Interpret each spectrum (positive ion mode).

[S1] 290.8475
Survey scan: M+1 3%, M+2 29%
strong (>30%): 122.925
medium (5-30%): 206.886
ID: Reads as inorganic or metal-containing ion. This scan alone may not settle the call. tR 6.9 min. Energy setting: 30.

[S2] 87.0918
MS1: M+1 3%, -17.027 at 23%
strong (>30%): 70.065 [C4H8N+ (NH3 lost)]
medium (5-30%): 53.039 58.066 [C3H8N+ (CH3N lost)] 87.092 [precursor]
ID: Tentative composition C4H11N2+. The call may need more than this one scan. tR 6.9 min. Energy setting: 30.
Structure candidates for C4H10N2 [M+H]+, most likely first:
  2-methylprop-1-ene-1,1-diamine, CC(C)=C(N)N 0.08
  1-imino-2-methylpropan-2-amine, CC(C)(N)C=N 0.03
  but-3-ene-1,1-diamine, C=CCC(N)N 0.03
  2-(methylideneamino)propan-2-amine, C=NC(C)(C)N 0.03
  not listed 0.83

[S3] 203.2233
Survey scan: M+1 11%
strong (>30%): 112.112 129.139 [C7H17N2+ (C3H10N2 lost)] 203.223 [precursor]
medium (5-30%): 72.081 [C4H10N+]
weak (<5%): 58.065 84.081 [C5H10N+]
ID: C10H27N4+; most likely C10H26N4 as [M+H]+. No structure assigned. Class: Organonitrogen compounds. tR 6.9 min. Energy setting: 30.
Structure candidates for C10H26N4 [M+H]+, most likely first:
  Spermine, NCCCNCCCCNCCCN 0.30
  not listed 0.70

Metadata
Source: Arabidopsis thaliana
MS platform: Thermo Q Exactive HF hybrid Orbitrap
Material: plant tissue
Method: HILIC amide, positive mode
Data set: Arabidopsis Nit1 knockout metabolomics
